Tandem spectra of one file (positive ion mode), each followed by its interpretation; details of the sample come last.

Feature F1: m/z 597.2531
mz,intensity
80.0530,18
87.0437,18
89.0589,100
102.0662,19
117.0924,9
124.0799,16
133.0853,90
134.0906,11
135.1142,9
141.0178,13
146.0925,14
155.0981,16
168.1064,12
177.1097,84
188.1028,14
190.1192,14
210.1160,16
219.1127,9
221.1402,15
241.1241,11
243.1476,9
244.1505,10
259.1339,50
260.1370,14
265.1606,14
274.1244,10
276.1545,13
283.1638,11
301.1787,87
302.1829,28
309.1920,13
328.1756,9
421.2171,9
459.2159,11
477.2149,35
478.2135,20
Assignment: Low-mass fragments fit 89.0589 C4H9O2+, 87.0437 C4H7O2+. Often a marker: 89.0589 (polyethylene glycol unit); isomers are possible. It comes off at 4.1 min.

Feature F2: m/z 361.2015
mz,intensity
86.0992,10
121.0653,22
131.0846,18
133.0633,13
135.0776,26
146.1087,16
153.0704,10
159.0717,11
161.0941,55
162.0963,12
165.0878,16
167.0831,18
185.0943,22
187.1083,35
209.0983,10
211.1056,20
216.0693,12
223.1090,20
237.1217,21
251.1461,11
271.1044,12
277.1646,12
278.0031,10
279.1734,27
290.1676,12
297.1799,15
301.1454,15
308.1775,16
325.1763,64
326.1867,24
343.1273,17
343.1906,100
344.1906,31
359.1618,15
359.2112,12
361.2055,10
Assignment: Mass differences fit H2O to 343.1906, 2 H2O to 325.1763. Composition C21H29O5+; not identified further. It comes off at 4.1 min.

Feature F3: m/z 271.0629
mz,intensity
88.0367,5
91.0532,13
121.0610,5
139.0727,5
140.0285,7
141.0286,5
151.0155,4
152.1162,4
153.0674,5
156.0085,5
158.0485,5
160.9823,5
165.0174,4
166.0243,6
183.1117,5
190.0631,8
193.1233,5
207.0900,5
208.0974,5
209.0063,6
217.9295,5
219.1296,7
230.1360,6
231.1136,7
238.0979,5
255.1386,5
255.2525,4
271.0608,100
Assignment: Peaks explained: 190.0631 C14H8N+, 91.0532 C7H7+. Ion C15H12ClN2O+, likely [M+H]+ of C15H11ClN2O; structure open. It comes off at 4.2 min.

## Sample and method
Organism: Homo sapiens
Acquired on: maXis
Study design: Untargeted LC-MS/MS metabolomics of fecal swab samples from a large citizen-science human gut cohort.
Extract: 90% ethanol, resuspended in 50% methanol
Material: feces
Data set: AmericanGut3K dataset
Repository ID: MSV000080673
